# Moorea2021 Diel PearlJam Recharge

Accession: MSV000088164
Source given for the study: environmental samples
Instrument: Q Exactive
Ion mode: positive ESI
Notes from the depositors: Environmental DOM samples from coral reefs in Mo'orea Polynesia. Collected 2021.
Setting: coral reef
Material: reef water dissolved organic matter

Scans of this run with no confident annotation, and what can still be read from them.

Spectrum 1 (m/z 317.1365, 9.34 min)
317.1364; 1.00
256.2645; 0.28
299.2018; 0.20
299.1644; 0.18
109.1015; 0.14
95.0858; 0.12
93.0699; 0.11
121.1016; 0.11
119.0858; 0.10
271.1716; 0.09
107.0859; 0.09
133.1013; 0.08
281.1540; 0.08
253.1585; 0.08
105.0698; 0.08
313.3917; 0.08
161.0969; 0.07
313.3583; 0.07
Likely formula C16H22O5 ([M+Na]+, ion C16H22NaO5+).
Annotated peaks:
- m/z 317.1364 precursor
- m/z 161.0969 C11H13O+
- m/z 133.1013 C10H13+
- m/z 121.1016 C9H13+
- m/z 119.0858 C9H11+
- m/z 109.1015 C8H13+
- m/z 107.0859 C8H11+
- m/z 105.0698 C8H9+
- m/z 95.0858 C7H11+
- m/z 93.0699 C7H9+

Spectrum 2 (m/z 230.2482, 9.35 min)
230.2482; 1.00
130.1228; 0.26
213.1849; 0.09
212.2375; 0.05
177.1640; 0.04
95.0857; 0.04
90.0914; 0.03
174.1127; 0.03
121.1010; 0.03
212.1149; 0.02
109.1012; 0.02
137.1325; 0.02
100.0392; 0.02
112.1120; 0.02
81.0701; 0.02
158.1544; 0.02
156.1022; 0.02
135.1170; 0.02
Likely formula C14H31NO ([M+H]+, ion C14H32NO+).
Annotated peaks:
- m/z 230.2482 precursor
- m/z 212.2375 C14H30N+
- m/z 158.1544 C9H20NO+
- m/z 130.1228 C7H16NO+
- m/z 112.1120 C7H14N+
- m/z 109.1012 C8H13+
- m/z 95.0857 C7H11+
- m/z 90.0914 C4H12NO+
- m/z 81.0701 C6H9+

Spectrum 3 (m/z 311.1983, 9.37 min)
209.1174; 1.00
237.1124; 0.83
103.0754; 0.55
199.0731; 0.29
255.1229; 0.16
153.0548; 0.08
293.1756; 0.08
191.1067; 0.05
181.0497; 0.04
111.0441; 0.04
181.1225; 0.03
Small ions: 153.0548 C8H9O3+, 103.0754 C5H11O2+.

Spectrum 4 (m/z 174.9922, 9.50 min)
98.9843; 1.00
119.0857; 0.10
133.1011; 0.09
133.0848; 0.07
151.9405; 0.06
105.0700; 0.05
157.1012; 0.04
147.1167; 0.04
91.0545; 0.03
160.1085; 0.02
Unknown.

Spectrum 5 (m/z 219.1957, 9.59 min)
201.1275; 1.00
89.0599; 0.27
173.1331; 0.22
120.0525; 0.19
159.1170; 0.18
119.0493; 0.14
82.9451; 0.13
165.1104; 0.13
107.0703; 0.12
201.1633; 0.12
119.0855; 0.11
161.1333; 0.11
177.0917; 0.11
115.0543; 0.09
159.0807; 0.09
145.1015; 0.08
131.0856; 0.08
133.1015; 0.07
Likely formula C12H26O3 ([M+H]+, ion C12H27O3+).

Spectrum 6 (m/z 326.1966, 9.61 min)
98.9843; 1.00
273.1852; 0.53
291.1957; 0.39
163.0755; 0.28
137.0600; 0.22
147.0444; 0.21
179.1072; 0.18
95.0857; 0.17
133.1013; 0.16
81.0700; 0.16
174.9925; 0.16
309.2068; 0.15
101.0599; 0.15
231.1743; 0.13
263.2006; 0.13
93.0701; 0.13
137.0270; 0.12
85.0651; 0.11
Ion formula probably C17H28NO5+. This ion alone may not settle the call.

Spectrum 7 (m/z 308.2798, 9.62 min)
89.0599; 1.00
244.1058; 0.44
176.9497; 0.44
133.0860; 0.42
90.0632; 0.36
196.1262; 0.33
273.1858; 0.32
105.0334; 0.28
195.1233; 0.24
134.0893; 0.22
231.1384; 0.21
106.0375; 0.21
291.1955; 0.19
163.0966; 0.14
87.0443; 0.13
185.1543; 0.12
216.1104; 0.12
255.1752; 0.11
Ion formula probably C16H38NO4+. This spectrum alone may not be enough to confirm it. Some main peaks are unassigned, so the spectrum may be mixed.

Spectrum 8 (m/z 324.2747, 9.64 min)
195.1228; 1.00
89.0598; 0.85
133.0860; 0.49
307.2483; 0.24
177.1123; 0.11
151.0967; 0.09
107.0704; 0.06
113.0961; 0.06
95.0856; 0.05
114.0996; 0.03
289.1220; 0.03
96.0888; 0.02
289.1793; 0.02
[M+NH4]+ of C16H34O5, probably CCCCCCCCOCCOCCOCCOCCO.
Structure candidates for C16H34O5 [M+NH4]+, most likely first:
- CCCCCCCCOCCOCCOCCOCCO: 72%
- not listed: 28%
Annotated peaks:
- m/z 307.2483 C16H35O5+
- m/z 195.1228 C8H19O5+ (*OCCOCCOCCOCCO)
- m/z 177.1123 C8H17O4+ (*CCOCCOCCOCCO)
- m/z 151.0967 C6H15O4+ (*OCCOCCOCCO)
- m/z 133.0860 C6H13O3+ (*CCOCCOCCO)
- m/z 113.0961 C7H13O+
- m/z 107.0704 C4H11O3+ (*OCCOCCO)
- m/z 95.0856 C7H11+
- m/z 89.0598 C4H9O2+ (*CCOCCO)

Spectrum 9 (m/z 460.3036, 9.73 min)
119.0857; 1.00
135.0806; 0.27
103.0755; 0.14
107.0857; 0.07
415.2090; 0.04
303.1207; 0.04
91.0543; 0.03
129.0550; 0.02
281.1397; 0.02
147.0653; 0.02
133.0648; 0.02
Small ions: 135.0806 C9H11O+, 119.0857 C9H11+, 107.0857 C8H11+, 103.0755 C5H11O2+. Formula candidates: C25H43NNaO5+ (score 0.10, explains 91%).

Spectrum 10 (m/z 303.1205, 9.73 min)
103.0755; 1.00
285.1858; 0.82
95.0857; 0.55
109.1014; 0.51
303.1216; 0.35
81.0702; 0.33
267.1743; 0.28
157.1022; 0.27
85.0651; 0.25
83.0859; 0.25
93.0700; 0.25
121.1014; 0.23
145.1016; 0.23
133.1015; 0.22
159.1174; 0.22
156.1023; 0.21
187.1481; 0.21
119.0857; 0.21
Ion formula probably C15H20NaO5+.
Annotated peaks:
- m/z 303.1216 precursor
- m/z 159.1174 C12H15+
- m/z 157.1022 C12H13+
- m/z 145.1016 C11H13+
- m/z 133.1015 C10H13+
- m/z 121.1014 C9H13+
- m/z 119.0857 C9H11+
- m/z 109.1014 C8H13+
- m/z 103.0755 C5H11O2+
- m/z 95.0857 C7H11+
- m/z 93.0700 C7H9+
- m/z 85.0651 C5H9O+
- m/z 83.0859 C6H11+
- m/z 81.0702 C6H9+

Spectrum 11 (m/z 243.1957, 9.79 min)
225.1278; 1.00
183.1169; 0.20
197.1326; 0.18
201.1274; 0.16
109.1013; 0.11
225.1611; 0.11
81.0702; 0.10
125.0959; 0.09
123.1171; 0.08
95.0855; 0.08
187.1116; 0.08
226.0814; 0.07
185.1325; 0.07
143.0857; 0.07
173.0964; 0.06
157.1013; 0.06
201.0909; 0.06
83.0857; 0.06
Small ions: 125.0959 C8H13O+, 123.1171 C9H15+, 109.1013 C8H13+, 95.0855 C7H11+, 83.0857 C6H11+, 81.0702 C6H9+.

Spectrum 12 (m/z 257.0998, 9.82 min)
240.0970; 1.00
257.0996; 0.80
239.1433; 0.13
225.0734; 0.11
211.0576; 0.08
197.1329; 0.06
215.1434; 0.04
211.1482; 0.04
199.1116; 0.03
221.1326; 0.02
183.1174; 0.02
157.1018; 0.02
Likely formula C16H16OS ([M+H]+, ion C16H17OS+).
Structure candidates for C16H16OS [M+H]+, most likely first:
- 3-ethyl-8-methyl-6H-benzo[c]thiochromene 5-oxide, CCc1ccc2c(c1)S(=O)Cc1cc(C)ccc1-2: 4%
- 2,9,9-trimethylthioxanthene 10-oxide, Cc1ccc2c(c1)C(C)(C)c1ccccc1S2=O: 3%
- CCc1ccc2c(c1)S(=O)c1cc(CC)ccc1-2 (in silico): 3%
- not listed: 90%
Annotated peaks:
- m/z 257.0996 precursor
- m/z 240.0970 C16H16S+•
- m/z 225.0734 C15H13S+
- m/z 211.0576 C14H11S+
- m/z 197.1329 C15H17+

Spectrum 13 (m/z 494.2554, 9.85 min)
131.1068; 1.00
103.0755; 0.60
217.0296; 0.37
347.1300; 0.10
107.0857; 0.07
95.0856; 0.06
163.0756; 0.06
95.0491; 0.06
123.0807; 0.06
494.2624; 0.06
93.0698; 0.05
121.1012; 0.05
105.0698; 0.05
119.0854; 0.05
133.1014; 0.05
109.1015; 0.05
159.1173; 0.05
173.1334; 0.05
Small ions: 131.1068 C7H15O2+, 123.0807 C8H11O+, 121.1012 C9H13+, 119.0854 C9H11+, 107.0857 C8H11+, 105.0698 C8H9+, 103.0755 C5H11O2+, 95.0856 C7H11+, 95.0491 C6H7O+, 93.0698 C7H9+.

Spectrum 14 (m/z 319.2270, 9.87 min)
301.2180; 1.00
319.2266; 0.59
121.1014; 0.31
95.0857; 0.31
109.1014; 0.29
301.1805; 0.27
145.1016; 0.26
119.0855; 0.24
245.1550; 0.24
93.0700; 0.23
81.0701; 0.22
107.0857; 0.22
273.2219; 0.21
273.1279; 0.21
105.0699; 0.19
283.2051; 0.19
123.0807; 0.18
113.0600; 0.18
Composition C20H31O3+; not identified further.
Annotated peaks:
- m/z 319.2266 precursor
- m/z 283.2051 C20H27O+
- m/z 273.2219 C19H29O+
- m/z 145.1016 C11H13+
- m/z 123.0807 C8H11O+
- m/z 121.1014 C9H13+
- m/z 119.0855 C9H11+
- m/z 113.0600 C6H9O2+
- m/z 109.1014 C8H13+
- m/z 107.0857 C8H11+
- m/z 105.0699 C8H9+
- m/z 95.0857 C7H11+
- m/z 93.0700 C7H9+
- m/z 81.0701 C6H9+

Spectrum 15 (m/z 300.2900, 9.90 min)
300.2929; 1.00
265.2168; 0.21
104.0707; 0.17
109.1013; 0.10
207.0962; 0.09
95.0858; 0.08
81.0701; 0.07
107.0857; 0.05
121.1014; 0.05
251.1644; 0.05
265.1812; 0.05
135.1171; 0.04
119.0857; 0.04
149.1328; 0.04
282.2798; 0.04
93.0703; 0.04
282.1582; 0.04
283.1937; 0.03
Neutral losses: H2O to 282.2798. Small ions: 104.0707 C4H10NO2+, 95.0858 C7H11+, 93.0703 C7H9+, 81.0701 C6H9+.

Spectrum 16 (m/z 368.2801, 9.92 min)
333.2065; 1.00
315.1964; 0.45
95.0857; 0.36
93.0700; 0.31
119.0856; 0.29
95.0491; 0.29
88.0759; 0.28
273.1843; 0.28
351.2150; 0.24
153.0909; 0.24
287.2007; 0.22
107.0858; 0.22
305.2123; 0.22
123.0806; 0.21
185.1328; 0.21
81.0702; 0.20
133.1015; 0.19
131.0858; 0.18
Ion formula probably C21H38NO4+.
Annotated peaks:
- m/z 305.2123 C19H29O3+
- m/z 287.2007 C19H27O2+
- m/z 273.1843 C18H25O2+
- m/z 185.1328 C14H17+
- m/z 153.0909 C9H13O2+
- m/z 133.1015 C10H13+
- m/z 131.0858 C10H11+
- m/z 123.0806 C8H11O+
- m/z 119.0856 C9H11+
- m/z 107.0858 C8H11+
- m/z 95.0857 C7H11+
- m/z 95.0491 C6H7O+
- m/z 93.0700 C7H9+
- m/z 81.0702 C6H9+

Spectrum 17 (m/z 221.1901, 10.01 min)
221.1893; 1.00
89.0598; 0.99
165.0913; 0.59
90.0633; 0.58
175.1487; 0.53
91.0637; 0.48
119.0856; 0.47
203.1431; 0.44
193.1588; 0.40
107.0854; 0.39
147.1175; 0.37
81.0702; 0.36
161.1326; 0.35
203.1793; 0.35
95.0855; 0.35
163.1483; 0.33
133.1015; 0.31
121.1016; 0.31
Composition C15H25O+; not identified further.
Annotated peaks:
- m/z 221.1893 precursor
- m/z 203.1793 C15H23+
- m/z 193.1588 C13H21O+
- m/z 175.1487 C13H19+
- m/z 163.1483 C12H19+
- m/z 161.1326 C12H17+
- m/z 147.1175 C11H15+
- m/z 133.1015 C10H13+
- m/z 121.1016 C9H13+
- m/z 119.0856 C9H11+
- m/z 107.0854 C8H11+
- m/z 95.0855 C7H11+
- m/z 81.0702 C6H9+

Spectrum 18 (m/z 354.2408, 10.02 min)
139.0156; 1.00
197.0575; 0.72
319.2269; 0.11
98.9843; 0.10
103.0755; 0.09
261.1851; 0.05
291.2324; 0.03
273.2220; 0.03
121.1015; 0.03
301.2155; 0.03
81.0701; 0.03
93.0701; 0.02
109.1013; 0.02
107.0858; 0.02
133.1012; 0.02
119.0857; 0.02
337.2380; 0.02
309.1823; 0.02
Small ions: 103.0755 C5H11O2+. Formula candidates: C16H37NO5P+ (score 0.35, explains 97%).

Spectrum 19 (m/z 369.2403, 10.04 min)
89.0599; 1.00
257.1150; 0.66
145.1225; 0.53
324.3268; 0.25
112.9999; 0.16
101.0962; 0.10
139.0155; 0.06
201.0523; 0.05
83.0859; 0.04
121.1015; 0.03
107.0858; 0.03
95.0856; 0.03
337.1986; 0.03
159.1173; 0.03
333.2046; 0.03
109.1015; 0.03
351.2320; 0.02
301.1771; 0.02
Formula candidates: C17H38O6P+ (score 0.70, explains 84%); C22H34NaO3+ (score 0.27, explains 84%). If right, neutral C17H37O6P, [M+H]+. Assuming C17H38O6P+: fragments: 257.1150 C9H22O6P+, 201.0523 C5H14O6P+, 145.1225 C8H17O2+, 139.0155 C3H8O4P+, 112.9999 CH6O4P+, 101.0962 C6H13O+, 89.0599 C4H9O2+.

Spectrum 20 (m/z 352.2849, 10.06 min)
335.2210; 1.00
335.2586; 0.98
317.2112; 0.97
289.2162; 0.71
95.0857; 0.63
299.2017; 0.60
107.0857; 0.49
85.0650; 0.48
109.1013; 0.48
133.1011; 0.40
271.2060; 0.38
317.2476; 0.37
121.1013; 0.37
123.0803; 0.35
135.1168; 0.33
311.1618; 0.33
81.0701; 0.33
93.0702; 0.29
Likely formula C21H34O3 ([M+NH4]+, ion C21H38NO3+).
Annotated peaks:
- m/z 335.2586 C21H35O3+
- m/z 317.2476 C21H33O2+
- m/z 289.2162 C19H29O2+
- m/z 271.2060 C19H27O+
- m/z 135.1168 C10H15+
- m/z 133.1011 C10H13+
- m/z 123.0803 C8H11O+
- m/z 121.1013 C9H13+
- m/z 109.1013 C8H13+
- m/z 107.0857 C8H11+
- m/z 95.0857 C7H11+
- m/z 93.0702 C7H9+
- m/z 85.0650 C5H9O+
- m/z 81.0701 C6H9+

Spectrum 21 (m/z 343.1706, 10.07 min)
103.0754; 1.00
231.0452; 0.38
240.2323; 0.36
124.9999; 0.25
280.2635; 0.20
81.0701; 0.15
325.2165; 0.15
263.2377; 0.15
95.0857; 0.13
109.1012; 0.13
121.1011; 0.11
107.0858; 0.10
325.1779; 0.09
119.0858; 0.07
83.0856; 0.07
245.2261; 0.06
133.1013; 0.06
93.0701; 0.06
Small ions: 133.1013 C10H13+, 121.1011 C9H13+, 119.0858 C9H11+, 109.1012 C8H13+, 107.0858 C8H11+, 103.0754 C5H11O2+, 95.0857 C7H11+, 93.0701 C7H9+, 83.0856 C6H11+, 81.0701 C6H9+.

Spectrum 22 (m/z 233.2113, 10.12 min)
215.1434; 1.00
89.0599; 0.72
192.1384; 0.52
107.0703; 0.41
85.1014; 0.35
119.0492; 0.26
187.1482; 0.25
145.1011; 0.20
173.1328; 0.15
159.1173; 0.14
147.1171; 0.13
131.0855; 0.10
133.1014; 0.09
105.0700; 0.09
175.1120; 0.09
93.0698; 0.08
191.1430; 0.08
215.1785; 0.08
Likely formula C13H28O3 ([M+H]+, ion C13H29O3+).

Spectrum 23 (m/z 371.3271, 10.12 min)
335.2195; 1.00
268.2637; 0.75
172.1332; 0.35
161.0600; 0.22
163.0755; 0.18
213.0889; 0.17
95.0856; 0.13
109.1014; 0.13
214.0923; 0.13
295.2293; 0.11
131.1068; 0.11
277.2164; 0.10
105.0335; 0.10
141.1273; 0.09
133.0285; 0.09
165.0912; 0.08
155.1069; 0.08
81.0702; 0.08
Ion formula probably C21H43N2O3+. A better scan would help confirm this.
Annotated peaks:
- m/z 268.2637 C17H34NO+
- m/z 172.1332 C9H18NO2+
- m/z 165.0912 C10H13O2+
- m/z 163.0755 C10H11O2+
- m/z 155.1069 C9H15O2+
- m/z 141.1273 C9H17O+
- m/z 131.1068 C7H15O2+
- m/z 109.1014 C8H13+
- m/z 105.0335 C7H5O+
- m/z 95.0856 C7H11+
- m/z 81.0702 C6H9+

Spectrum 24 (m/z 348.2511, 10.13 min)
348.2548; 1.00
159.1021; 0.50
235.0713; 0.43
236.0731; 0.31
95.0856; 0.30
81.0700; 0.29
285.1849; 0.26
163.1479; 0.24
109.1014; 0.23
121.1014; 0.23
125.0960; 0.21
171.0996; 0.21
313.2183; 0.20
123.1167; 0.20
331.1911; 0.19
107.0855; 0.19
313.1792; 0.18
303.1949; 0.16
Ion formula probably C21H34NO3+.
Annotated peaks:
- m/z 348.2548 precursor
- m/z 303.1949 C19H27O3+
- m/z 285.1849 C19H25O2+
- m/z 163.1479 C12H19+
- m/z 159.1021 C8H15O3+
- m/z 125.0960 C8H13O+
- m/z 123.1167 C9H15+
- m/z 121.1014 C9H13+
- m/z 109.1014 C8H13+
- m/z 107.0855 C8H11+
- m/z 95.0856 C7H11+
- m/z 81.0700 C6H9+

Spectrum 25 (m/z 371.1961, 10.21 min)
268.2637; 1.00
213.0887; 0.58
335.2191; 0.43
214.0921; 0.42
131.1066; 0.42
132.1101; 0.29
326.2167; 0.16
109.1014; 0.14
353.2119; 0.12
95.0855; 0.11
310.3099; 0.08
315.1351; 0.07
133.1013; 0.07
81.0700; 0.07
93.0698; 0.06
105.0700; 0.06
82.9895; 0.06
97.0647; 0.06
Likely formula C18H33ClO4 ([M+Na]+, ion C18H33ClNaO4+).
